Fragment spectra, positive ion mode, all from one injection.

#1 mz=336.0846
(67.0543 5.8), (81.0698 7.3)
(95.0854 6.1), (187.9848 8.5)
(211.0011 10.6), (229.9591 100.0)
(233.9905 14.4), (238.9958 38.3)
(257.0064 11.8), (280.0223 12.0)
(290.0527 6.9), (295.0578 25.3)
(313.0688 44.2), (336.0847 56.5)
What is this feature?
Precursor loses C4H8 to 280.0223. Small ions: 95.0854 C7H11+, 81.0698 C6H9+, 67.0543 C5H7+. tR 9.9 min.

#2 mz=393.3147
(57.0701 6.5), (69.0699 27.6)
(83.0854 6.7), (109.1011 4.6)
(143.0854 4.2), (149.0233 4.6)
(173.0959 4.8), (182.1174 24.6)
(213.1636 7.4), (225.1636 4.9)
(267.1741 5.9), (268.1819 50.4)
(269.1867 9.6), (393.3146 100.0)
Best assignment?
[M+H]+ of C28H40O; best candidate, uncertain: Ergosta-4,6,8(14),22-tetraen-3-one, CC(C)C(C)C=CC(C)C1CCC2=C3C=CC4=CC(=O)CCC4(C)C3CCC21C. tR 10.2 min.
Peak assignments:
393.3146: C28H41O+ precursor
268.1819: C19H24O+•
267.1741: C19H23O+
225.1636: C17H21+
213.1636: C16H21+
173.0959: C12H13O+
143.0854: C11H11+
109.1011: C8H13+
83.0854: C6H11+
69.0699: C5H9+
57.0701: C4H9+
Structure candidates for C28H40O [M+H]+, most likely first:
Ergosta-4,6,8(14),22-tetraen-3-one, CC(C)C(C)C=CC(C)C1CCC2=C3C=CC4=CC(=O)CCC4(C)C3CCC21C 0.65
something else 0.35

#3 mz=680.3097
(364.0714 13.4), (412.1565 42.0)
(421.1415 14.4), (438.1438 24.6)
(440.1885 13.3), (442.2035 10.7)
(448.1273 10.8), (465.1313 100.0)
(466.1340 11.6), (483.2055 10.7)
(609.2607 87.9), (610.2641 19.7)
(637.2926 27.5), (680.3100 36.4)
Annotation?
Unassigned. tR 9.7 min.

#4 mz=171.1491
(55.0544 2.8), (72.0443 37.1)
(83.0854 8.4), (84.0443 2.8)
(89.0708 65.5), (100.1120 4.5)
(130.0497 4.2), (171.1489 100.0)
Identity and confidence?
[M+H]+ of C9H18N2O; best candidate, uncertain: 3-Cyclohexyl-1,1-dimethylurea, CN(C)C(=O)NC1CCCCC1. tR 9.8 min.
Peak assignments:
171.1489: C9H19N2O+ precursor
100.1120: C6H14N+ loss of C3H5NO
89.0708: C3H9N2O+ loss of C6H10
84.0443: C4H6NO+ loss of C5H13N
83.0854: C6H11+ loss of C3H8N2O
72.0443: C3H6NO+ loss of C6H13N
55.0544: C4H7+
Structure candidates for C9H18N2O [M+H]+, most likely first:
3-Cyclohexyl-1,1-dimethylurea, CN(C)C(=O)NC1CCCCC1 0.65
something else 0.35

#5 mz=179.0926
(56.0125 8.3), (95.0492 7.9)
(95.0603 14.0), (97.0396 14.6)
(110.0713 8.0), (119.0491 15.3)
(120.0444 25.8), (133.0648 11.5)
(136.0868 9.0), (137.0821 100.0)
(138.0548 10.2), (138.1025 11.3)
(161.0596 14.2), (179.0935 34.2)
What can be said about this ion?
Tentative composition C8H11N4O+. tR 10.3 min.
Peak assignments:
179.0935: C8H11N4O+ precursor
137.0821: C6H9N4+ loss of C2H2O
136.0868: C7H10N3+ loss of HNCO
120.0444: C7H6NO+ loss of CH5N3
110.0713: C5H8N3+ loss of C3H3NO
97.0396: C4H5N2O+ loss of C4H6N2
95.0603: C5H7N2+ loss of C3H4N2O
95.0492: C6H7O+ loss of C2H4N4
56.0125: C2H2NO+

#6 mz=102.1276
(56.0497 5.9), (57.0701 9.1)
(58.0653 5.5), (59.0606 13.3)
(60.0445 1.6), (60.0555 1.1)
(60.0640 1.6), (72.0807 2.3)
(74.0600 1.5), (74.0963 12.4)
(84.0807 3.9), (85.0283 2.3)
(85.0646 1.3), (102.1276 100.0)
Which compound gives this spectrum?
Composition C6H16N+; not identified further. tR 10.2 min.

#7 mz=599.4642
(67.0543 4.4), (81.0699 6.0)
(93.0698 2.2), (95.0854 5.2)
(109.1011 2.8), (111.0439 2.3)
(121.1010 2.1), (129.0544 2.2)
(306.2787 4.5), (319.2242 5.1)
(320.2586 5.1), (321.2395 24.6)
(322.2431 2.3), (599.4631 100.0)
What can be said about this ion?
Tentative composition C36H64NaO5+. tR 10.0 min.
Peak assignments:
599.4631: C36H64NaO5+ precursor
321.2395: C18H34NaO3+
319.2242: C18H32NaO3+
129.0544: C6H9O3+
121.1010: C9H13+
111.0439: C6H7O2+
109.1011: C8H13+
95.0854: C7H11+
93.0698: C7H9+
81.0699: C6H9+
67.0543: C5H7+

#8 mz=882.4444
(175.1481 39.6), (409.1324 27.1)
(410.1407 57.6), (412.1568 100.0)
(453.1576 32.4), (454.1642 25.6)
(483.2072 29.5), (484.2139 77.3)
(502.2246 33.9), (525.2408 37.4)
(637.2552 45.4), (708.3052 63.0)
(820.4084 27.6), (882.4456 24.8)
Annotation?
No confident match or formula. tR 9.8 min.

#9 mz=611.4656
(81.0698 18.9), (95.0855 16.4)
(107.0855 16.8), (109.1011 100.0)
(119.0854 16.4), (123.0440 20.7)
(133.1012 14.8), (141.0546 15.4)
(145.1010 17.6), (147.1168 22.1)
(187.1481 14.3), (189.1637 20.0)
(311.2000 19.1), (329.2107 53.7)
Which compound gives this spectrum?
Tentative composition C39H63O5+. This ion alone may not settle the call. tR 10.0 min.
Peak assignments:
329.2107: C21H29O3+
311.2000: C21H27O2+
189.1637: C14H21+
187.1481: C14H19+
147.1168: C11H15+
145.1010: C11H13+
141.0546: C7H9O3+
133.1012: C10H13+
123.0440: C7H7O2+
119.0854: C9H11+
109.1011: C8H13+
107.0855: C8H11+
95.0855: C7H11+
81.0698: C6H9+

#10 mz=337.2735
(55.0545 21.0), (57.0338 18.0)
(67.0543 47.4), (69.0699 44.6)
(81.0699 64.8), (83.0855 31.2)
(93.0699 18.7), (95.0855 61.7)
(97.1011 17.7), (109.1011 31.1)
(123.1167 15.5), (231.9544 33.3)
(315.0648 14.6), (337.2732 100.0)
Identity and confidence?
A weak lead: MG 18:2, C21H38O4, [M+H-H2O]+. tR 9.7 min.
Peak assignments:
337.2732: C21H37O3+ precursor
123.1167: C9H15+
109.1011: C8H13+
97.1011: C7H13+
95.0855: C7H11+
93.0699: C7H9+
83.0855: C6H11+
81.0699: C6H9+
69.0699: C5H9+
67.0543: C5H7+
57.0338: C3H5O+
55.0545: C4H7+

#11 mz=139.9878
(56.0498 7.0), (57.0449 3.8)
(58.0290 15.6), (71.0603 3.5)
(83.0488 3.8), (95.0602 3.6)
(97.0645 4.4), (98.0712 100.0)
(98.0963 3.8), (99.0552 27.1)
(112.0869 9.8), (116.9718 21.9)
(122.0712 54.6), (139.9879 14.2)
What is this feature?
No annotation. tR 9.7 min.

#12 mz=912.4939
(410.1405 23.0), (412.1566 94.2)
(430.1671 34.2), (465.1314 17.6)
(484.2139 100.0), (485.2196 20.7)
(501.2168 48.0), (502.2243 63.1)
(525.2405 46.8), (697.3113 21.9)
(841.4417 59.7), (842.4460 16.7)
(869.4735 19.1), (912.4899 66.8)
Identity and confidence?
Unassigned. tR 9.7 min.

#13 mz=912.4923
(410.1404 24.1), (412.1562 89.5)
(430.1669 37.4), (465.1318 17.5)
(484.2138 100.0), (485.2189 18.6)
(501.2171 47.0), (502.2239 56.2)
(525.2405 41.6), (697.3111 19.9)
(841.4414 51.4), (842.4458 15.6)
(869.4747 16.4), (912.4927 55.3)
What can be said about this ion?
No annotation. tR 10.2 min.

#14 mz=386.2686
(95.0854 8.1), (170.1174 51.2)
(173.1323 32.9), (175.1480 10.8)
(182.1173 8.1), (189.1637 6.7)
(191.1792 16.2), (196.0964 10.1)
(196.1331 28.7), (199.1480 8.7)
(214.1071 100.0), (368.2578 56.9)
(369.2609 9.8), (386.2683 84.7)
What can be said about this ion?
C24H36NO3+; most likely C24H35NO3 as [M+H]+. No structure assigned. tR 10.3 min.
Peak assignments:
386.2683: C24H36NO3+ precursor
368.2578: C24H34NO2+ loss of H2O
199.1480: C15H19+
196.1331: C11H18NO2+
196.0964: C10H14NO3+
191.1792: C14H23+
189.1637: C14H21+
182.1173: C10H16NO2+
175.1480: C13H19+
173.1323: C13H17+
170.1174: C9H16NO2+
95.0854: C7H11+

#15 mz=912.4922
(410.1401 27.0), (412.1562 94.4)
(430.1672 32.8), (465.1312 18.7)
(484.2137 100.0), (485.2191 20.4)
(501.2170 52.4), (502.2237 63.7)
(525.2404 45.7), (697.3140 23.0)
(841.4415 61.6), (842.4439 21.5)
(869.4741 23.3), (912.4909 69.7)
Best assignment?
Tentative composition C46H74NO17+. This ion alone may not settle the call. tR 9.9 min.
Peak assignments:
912.4909: C46H74NO17+ precursor
869.4741: C44H71NO16+•
841.4415: C42H67NO16+•
697.3140: C30H51NO17+•
525.2404: C22H39NO13+•
501.2170: C20H37O14+
465.1312: C29H21O6+
410.1401: C16H26O12+•

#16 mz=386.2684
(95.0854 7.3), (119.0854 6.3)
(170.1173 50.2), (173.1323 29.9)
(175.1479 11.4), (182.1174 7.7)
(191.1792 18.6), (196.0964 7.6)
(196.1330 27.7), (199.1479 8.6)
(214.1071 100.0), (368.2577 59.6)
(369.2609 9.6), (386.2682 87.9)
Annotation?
C24H36NO3+; most likely C24H35NO3 as [M+H]+. No structure assigned. tR 10.0 min.
Peak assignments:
386.2682: C24H36NO3+ precursor
368.2577: C24H34NO2+ loss of H2O
199.1479: C15H19+
196.1330: C11H18NO2+
196.0964: C10H14NO3+
191.1792: C14H23+
182.1174: C10H16NO2+
175.1479: C13H19+
173.1323: C13H17+
170.1173: C9H16NO2+
119.0854: C9H11+
95.0854: C7H11+

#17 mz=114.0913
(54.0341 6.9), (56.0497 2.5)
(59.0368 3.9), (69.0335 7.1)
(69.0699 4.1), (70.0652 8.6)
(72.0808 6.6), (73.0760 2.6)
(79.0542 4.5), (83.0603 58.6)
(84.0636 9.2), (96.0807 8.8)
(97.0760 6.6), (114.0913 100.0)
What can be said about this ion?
C6H12NO+; most likely C6H11NO as [M+H]+. No structure assigned. tR 10.3 min.

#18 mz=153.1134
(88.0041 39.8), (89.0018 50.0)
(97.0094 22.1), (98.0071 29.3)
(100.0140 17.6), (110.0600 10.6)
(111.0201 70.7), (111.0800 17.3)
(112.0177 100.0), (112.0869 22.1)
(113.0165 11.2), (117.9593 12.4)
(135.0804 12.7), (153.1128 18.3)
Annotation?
Composition C7H13N4+; not identified further. This scan alone may not settle the call. Much of the strong signal is not assigned to this ion. tR 10.0 min.

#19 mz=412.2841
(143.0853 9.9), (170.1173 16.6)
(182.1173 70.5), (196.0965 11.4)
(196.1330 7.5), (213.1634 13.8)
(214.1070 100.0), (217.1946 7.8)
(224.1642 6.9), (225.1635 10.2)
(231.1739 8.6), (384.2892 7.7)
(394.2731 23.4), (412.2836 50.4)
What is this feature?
Composition C26H38NO3+; not identified further. Likely class: Prenol lipids. tR 10.2 min.
Peak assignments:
412.2836: C26H38NO3+ precursor
394.2731: C26H36NO2+ loss of H2O
384.2892: C25H38NO2+ loss of CO
231.1739: C16H23O+
225.1635: C17H21+
224.1642: C13H22NO2+
217.1946: C16H25+
213.1634: C16H21+
196.1330: C11H18NO2+
196.0965: C10H14NO3+
182.1173: C10H16NO2+
170.1173: C9H16NO2+
143.0853: C11H11+

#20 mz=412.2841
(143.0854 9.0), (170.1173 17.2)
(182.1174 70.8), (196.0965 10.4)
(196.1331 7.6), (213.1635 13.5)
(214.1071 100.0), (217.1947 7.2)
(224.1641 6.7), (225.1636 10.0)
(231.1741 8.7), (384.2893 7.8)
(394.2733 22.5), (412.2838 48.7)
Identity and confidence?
Composition C26H38NO3+; not identified further. Likely class: Prenol lipids. tR 10.0 min.
Peak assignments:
412.2838: C26H38NO3+ precursor
394.2733: C26H36NO2+ loss of H2O
384.2893: C25H38NO2+ loss of CO
231.1741: C16H23O+
225.1636: C17H21+
224.1641: C13H22NO2+
217.1947: C16H25+
213.1635: C16H21+
196.1331: C11H18NO2+
196.0965: C10H14NO3+
182.1174: C10H16NO2+
170.1173: C9H16NO2+
143.0854: C11H11+

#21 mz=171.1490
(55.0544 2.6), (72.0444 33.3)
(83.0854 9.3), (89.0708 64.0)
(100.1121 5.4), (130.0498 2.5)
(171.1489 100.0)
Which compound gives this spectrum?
C9H19N2O+; most likely C9H18N2O as [M+H]+. No structure assigned. tR 9.9 min.
Peak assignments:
171.1489: C9H19N2O+ precursor
100.1121: C6H14N+ loss of C3H5NO
89.0708: C3H9N2O+ loss of C6H10
83.0854: C6H11+ loss of C3H8N2O
72.0444: C3H6NO+ loss of C6H13N
Structure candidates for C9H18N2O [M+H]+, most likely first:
3-Cyclohexyl-1,1-dimethylurea, CN(C)C(=O)NC1CCCCC1 0.27
something else 0.73

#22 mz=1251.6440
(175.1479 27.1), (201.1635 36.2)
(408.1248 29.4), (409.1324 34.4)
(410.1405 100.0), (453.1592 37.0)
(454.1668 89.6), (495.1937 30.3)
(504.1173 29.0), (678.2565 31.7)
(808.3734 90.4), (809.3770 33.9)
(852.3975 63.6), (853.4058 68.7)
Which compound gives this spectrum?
Not annotated. tR 10.0 min.

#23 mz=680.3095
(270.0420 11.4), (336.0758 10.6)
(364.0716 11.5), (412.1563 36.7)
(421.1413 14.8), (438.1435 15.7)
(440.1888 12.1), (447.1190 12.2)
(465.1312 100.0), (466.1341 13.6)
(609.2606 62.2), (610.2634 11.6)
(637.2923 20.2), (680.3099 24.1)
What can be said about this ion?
No annotation. tR 10.3 min.

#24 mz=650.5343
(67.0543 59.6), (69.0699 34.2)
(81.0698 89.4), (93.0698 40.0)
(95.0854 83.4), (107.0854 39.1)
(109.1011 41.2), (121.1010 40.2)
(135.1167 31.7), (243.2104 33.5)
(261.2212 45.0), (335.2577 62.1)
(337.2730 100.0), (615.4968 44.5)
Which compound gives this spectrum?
Tentative composition C39H72NO6+. tR 9.9 min.
Peak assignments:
615.4968: C39H67O5+ loss of H2O + NH3
337.2730: C21H37O3+
335.2577: C21H35O3+
261.2212: C18H29O+
243.2104: C18H27+
135.1167: C10H15+
121.1010: C9H13+
109.1011: C8H13+
107.0854: C8H11+
95.0854: C7H11+
93.0698: C7H9+
81.0698: C6H9+
69.0699: C5H9+
67.0543: C5H7+

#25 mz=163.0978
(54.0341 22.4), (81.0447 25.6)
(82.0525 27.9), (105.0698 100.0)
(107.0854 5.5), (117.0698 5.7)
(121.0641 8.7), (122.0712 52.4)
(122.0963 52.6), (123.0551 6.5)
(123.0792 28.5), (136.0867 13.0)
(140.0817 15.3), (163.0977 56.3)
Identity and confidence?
Composition C8H11N4+; not identified further. tR 9.8 min.
Peak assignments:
163.0977: C8H11N4+ precursor
136.0867: C7H10N3+ loss of HCN
123.0792: C6H9N3+•
122.0712: C6H8N3+ loss of C2H3N
81.0447: C4H5N2+ loss of C4H6N2
54.0341: C3H4N+

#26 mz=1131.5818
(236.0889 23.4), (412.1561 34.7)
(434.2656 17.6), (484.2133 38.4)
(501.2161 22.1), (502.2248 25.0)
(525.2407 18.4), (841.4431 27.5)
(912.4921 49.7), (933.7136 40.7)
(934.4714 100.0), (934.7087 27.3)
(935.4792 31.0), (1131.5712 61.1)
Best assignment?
Not annotated. tR 10.4 min.

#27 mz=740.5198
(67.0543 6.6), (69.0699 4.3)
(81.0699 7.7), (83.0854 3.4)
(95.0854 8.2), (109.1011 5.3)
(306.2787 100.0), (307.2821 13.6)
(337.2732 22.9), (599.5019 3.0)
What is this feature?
C41H75NO8P+; most likely C41H74NO8P as [M+H]+. No structure assigned. Likely class: Glycerophospholipids. tR 10.1 min.
Peak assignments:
337.2732: C21H37O3+
306.2787: C20H36NO+
109.1011: C8H13+
95.0854: C7H11+
81.0699: C6H9+
69.0699: C5H9+
67.0543: C5H7+
Structure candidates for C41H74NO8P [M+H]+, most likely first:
LNAPE 18:2/N-18:2, CCCCCC=CCC=CCCCCCCCC(=O)NCCOP(=O)(O)OCC(O)COC(=O)CCCCCCCC=CCC=CCCCCC 0.30
something else 0.70

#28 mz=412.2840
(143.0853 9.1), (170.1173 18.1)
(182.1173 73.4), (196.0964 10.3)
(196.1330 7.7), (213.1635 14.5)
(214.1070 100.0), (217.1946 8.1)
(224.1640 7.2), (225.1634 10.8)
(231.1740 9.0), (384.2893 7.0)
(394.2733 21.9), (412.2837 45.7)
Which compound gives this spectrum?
Composition C26H38NO3+; not identified further. Likely class: Prenol lipids. tR 9.8 min.
Peak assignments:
412.2837: C26H38NO3+ precursor
394.2733: C26H36NO2+ loss of H2O
384.2893: C25H38NO2+ loss of CO
231.1740: C16H23O+
225.1634: C17H21+
224.1640: C13H22NO2+
217.1946: C16H25+
213.1635: C16H21+
196.1330: C11H18NO2+
196.0964: C10H14NO3+
182.1173: C10H16NO2+
170.1173: C9H16NO2+
143.0853: C11H11+

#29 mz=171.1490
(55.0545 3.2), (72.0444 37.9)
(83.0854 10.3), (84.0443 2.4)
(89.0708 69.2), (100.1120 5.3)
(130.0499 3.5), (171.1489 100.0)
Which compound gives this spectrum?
C9H19N2O+; most likely C9H18N2O as [M+H]+. No structure assigned. tR 10.1 min.
Peak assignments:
171.1489: C9H19N2O+ precursor
100.1120: C6H14N+ loss of C3H5NO
89.0708: C3H9N2O+ loss of C6H10
83.0854: C6H11+ loss of C3H8N2O
72.0444: C3H6NO+ loss of C6H13N
55.0545: C4H7+
Structure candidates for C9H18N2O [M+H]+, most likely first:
3-Cyclohexyl-1,1-dimethylurea, CN(C)C(=O)NC1CCCCC1 0.27
something else 0.73

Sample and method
Mass spectrometer: Q Exactive
Run type: pooled QC
Method: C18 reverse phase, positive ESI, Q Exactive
Dataset: Chemical and Genetic Fungal Diversity
